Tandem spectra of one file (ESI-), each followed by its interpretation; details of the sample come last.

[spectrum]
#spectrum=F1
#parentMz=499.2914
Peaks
59.012|25
61.987|7
71.012|16
73.028|12
82.953|27
101.023|8
113.023|13
145.029|6 C9H5O2-
273.223|10 C19H29O-
277.217|100 C18H29O2-
291.233|60 C19H31O2-
301.217|10 C20H29O2- (C6H14O7 lost)
319.228|18 C20H31O3- (C6H12O6 lost)
417.257|10
Call: Tentative composition C26H43O9-. (p = 0.54). Energy setting: 27.5.

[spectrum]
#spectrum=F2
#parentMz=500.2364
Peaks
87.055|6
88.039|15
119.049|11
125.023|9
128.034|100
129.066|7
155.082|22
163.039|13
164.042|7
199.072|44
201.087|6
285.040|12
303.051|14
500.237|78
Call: No annotation. Energy setting: 27.5.

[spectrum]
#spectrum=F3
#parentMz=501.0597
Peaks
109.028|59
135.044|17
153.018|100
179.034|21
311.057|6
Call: No confident match or formula. Energy setting: 27.5.

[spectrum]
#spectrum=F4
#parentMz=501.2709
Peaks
59.012|10
71.012|4
89.023|4
101.023|5
113.023|2
161.044|2
167.107|17
195.102|5 C11H15O3-
247.170|7 C16H23O2-
253.093|22 C9H17O8-
265.181|100 C16H25O3-
266.185|2
Call: Tentative composition C25H41O10-. (p = 0.51). Energy setting: 27.5.

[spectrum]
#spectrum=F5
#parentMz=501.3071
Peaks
59.012|27
71.012|14
73.028|12
85.028|5
89.023|4
101.023|7
113.023|10
275.238|7 C19H31O-
279.233|100 C18H31O2-
293.249|77 C19H33O2-
303.233|8 C20H31O2- (C6H14O7 lost)
321.244|22 C20H33O3- (C6H12O6 lost)
351.254|4
361.238|4
Call: C26H45O9-; most likely C24H42O7 as [M+CH3COO]-. No structure assigned. (p = 0.70). Energy setting: 27.5.

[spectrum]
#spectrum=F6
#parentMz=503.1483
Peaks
133.065|31
161.060|52
177.055|6
205.050|26 C11H9O4-
217.123|100 C14H17O2-
222.053|8
243.103|11 C15H15O3-
245.118|9 C15H17O3-
261.113|11 C15H17O4-
379.193|7 C24H27O4- (C2HClO4 lost)
423.183|6 C25H27O6- (CHClO2 lost)
449.161|32 C26H25O7- (H3ClO lost)
467.171|62 C26H27O8- (HCl lost)
503.148|35 C26H28ClO8- precursor
Call: C26H28ClO8-; most likely C26H28O8 as [M+Cl]-. No structure assigned. (p = 0.82). Energy setting: 27.5.

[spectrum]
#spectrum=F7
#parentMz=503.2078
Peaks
245.081|5
291.066|5 C18H11O4-
292.074|4 C18H12O4-•
305.082|8 C19H13O4- (C11H18O3 lost)
307.098|9 C19H15O4- (C11H16O3 lost)
333.077|8 C20H13O5- (C10H18O2 lost)
339.124|4 C20H19O5- (C10H12O2 lost)
339.200|9
373.145|4 C24H21O4- (C6H10O3 lost)
391.155|8 C24H23O5- (C6H8O2 lost)
401.138|9
419.150|6 C25H23O6- (C5H8O lost)
475.212|5 C29H31O6- (CO lost)
503.208|100 C30H31O7- precursor
Call: Tentative composition C30H31O7-. (p = 0.80). Energy setting: 27.5.

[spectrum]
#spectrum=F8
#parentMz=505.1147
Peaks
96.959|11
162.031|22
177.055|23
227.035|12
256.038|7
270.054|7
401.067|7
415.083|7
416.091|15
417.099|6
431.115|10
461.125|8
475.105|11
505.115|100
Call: Mass differences fit CH2O to 475.105, CO2 to 461.125, C2H2O3 to 431.115. Candidate ion formulas, none certain: C28H17N4O6- (94% of fragment height). Energy setting: 27.5.

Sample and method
Study organism: Ginkgo biloba
MS platform: Q Exactive
Data set: Reference metabolome of Ginkgo biloba, several tissues, redundant spectra removed
